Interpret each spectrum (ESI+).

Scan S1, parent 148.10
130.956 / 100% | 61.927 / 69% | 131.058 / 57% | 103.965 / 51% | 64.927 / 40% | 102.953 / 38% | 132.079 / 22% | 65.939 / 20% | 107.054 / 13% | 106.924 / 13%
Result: Reads as inorganic or metal-containing ion. Confidence 0.80. RT 1148 s.

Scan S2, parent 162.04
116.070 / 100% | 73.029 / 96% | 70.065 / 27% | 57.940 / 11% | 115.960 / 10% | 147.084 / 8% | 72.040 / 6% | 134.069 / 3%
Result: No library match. No formula scored well. RT 1148 s.

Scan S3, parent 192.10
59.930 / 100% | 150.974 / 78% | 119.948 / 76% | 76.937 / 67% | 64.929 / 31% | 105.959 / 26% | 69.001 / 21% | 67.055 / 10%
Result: Reads as inorganic or metal-containing ion. A better scan would help confirm this. Confidence 0.78. RT 1148 s.

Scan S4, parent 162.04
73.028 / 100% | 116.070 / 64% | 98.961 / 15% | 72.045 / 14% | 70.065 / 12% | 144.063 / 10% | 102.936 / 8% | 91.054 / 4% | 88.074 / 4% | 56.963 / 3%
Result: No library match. No formula scored well. RT 1150 s.

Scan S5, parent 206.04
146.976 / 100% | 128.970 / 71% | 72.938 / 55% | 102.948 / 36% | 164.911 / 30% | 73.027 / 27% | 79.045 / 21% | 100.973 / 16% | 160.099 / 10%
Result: Reads as inorganic or metal-containing ion. A better scan would help confirm this. Confidence 0.78. RT 1148 s.

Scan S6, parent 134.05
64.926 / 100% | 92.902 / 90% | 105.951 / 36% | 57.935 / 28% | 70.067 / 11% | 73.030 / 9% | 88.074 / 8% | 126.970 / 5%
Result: Reads as inorganic or metal-containing ion. Confidence 0.80. RT 1151 s.

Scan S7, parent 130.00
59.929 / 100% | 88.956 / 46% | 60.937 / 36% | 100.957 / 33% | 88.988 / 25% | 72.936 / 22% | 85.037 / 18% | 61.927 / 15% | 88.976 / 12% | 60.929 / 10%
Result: Reads as inorganic or metal-containing ion. Confidence 0.80. RT 1149 s.

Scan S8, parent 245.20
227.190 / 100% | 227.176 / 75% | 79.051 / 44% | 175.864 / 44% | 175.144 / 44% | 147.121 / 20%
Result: Reads as inorganic or metal-containing ion. A better scan would help confirm this. Confidence 0.78. RT 1147 s.

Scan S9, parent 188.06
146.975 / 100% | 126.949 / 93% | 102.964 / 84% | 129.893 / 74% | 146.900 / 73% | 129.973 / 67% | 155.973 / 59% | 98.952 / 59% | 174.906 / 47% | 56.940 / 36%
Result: Reads as inorganic or metal-containing ion. A better scan would help confirm this. Confidence 0.78. RT 1148 s.

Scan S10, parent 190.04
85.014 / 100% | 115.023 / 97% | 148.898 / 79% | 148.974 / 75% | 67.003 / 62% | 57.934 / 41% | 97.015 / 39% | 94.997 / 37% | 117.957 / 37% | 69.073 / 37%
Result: Reads as inorganic or metal-containing ion. A better scan would help confirm this. Confidence 0.78. RT 1150 s.

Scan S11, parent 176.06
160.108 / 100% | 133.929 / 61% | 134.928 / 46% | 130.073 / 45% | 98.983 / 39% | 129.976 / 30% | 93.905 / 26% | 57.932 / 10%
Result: Reads as inorganic or metal-containing ion. A better scan would help confirm this. Confidence 0.78. RT 1150 s.

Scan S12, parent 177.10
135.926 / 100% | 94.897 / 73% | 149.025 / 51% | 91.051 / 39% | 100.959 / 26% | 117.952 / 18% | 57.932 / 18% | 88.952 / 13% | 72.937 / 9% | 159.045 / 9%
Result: Reads as inorganic or metal-containing ion. A better scan would help confirm this. Confidence 0.78. RT 1149 s.

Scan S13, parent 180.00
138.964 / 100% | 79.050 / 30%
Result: Reads as inorganic or metal-containing ion. A better scan would help confirm this. Confidence 0.78. RT 1147 s.

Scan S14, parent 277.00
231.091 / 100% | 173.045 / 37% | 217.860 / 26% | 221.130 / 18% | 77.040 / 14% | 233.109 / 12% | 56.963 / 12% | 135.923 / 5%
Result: Reads as inorganic or metal-containing ion. A better scan would help confirm this. Confidence 0.78. RT 1149 s.

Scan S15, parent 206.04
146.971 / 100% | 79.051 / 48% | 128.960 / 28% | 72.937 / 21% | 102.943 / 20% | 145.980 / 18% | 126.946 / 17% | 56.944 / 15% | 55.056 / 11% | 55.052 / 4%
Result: Reads as inorganic or metal-containing ion. Confidence 0.80. RT 1151 s.

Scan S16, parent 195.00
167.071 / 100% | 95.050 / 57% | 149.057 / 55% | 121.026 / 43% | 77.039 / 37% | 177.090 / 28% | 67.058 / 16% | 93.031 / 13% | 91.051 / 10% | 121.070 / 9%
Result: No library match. No formula scored well. RT 1147 s.

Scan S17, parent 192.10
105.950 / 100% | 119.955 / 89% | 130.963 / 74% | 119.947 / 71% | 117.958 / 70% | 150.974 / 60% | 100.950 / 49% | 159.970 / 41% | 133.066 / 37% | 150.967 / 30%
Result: Reads as inorganic or metal-containing ion. A better scan would help confirm this. Confidence 0.78. RT 1146 s.

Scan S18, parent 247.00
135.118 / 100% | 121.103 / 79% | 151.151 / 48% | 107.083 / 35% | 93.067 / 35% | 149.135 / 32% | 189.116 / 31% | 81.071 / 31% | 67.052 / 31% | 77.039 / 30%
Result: Reads as inorganic or metal-containing ion. A better scan would help confirm this. Confidence 0.78. RT 1150 s.

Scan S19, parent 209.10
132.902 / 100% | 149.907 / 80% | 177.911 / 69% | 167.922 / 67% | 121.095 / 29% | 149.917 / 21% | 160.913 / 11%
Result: Reads as inorganic or metal-containing ion. Confidence 0.80. The spectrum may be mixed. RT 1147 s.

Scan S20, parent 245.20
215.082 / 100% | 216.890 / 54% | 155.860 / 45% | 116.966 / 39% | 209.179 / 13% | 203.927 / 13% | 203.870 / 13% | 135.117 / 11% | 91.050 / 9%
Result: Reads as inorganic or metal-containing ion. A better scan would help confirm this. Confidence 0.78. RT 1150 s.

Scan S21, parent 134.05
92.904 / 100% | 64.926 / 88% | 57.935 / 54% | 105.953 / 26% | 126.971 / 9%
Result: Reads as inorganic or metal-containing ion. Confidence 0.80. RT 1148 s.

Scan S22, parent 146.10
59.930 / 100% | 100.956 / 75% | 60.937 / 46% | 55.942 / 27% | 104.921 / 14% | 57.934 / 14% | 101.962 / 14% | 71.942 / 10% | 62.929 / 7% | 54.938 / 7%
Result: Reads as inorganic or metal-containing ion. Confidence 0.80. RT 1149 s.

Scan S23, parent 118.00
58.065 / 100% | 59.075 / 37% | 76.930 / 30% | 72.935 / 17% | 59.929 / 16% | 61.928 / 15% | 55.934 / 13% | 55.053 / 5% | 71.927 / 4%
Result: Reads as inorganic or metal-containing ion. A better scan would help confirm this. Confidence 0.78. RT 1147 s.

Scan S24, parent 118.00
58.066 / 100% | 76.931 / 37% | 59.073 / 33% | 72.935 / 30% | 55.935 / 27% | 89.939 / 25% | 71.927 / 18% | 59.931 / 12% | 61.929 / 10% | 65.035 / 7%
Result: Reads as inorganic or metal-containing ion. Confidence 0.80. RT 1149 s.

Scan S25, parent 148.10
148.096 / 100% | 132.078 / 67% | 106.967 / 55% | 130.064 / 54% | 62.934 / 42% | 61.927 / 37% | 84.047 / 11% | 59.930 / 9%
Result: Reads as inorganic or metal-containing ion. A better scan would help confirm this. Confidence 0.78. RT 1146 s.

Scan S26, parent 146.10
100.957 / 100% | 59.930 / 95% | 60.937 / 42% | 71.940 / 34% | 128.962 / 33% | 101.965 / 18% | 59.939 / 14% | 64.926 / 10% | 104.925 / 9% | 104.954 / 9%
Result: Reads as inorganic or metal-containing ion. Confidence 0.80. RT 1146 s.

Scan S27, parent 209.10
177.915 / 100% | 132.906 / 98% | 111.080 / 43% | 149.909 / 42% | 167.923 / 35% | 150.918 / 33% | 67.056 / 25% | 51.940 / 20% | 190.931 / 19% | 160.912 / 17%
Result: Reads as inorganic or metal-containing ion. A better scan would help confirm this. Confidence 0.78. RT 1150 s.

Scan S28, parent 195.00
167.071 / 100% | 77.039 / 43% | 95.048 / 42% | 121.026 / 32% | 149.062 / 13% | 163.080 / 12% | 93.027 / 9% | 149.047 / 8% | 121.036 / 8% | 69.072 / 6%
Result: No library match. No formula scored well. RT 1150 s.

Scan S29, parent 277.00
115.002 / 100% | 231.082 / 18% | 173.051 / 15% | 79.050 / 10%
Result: Reads as inorganic or metal-containing ion. A better scan would help confirm this. Confidence 0.78. RT 1147 s.

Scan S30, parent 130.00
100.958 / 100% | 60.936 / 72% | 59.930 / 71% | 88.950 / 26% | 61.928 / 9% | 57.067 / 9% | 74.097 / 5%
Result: Reads as inorganic or metal-containing ion. Confidence 0.80. RT 1147 s.

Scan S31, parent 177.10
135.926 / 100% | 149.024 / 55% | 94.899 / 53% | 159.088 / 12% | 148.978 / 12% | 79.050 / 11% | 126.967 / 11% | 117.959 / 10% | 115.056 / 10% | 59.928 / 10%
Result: Reads as inorganic or metal-containing ion. A better scan would help confirm this. Confidence 0.78. RT 1147 s.

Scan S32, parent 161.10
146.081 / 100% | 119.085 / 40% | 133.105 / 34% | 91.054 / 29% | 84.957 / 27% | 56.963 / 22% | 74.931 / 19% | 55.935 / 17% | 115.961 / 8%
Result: Reads as inorganic or metal-containing ion. A better scan would help confirm this. Confidence 0.78. RT 1149 s.

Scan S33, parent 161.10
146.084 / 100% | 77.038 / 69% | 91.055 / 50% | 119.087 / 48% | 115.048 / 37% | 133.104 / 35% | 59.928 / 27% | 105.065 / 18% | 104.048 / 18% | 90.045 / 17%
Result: Reads as inorganic or metal-containing ion. A better scan would help confirm this. Confidence 0.78. RT 1146 s.

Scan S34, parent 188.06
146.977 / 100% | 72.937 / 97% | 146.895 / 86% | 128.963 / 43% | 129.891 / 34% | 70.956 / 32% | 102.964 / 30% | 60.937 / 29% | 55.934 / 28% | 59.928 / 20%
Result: Reads as inorganic or metal-containing ion. Confidence 0.80. RT 1150 s.

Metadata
Organism: Mus musculus
Instrument: ABI Sciex 5600 TripleTOF
Preparation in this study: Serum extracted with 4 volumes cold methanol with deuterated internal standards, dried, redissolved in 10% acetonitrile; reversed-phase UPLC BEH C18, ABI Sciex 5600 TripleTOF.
Sample metadata: material: serum; treatment: untreated control; genotype: wild type; chromatography: Reversed phase; ACQUITY UPLC BEH C18 (100 x 2.1mm,1.7um)
Dataset: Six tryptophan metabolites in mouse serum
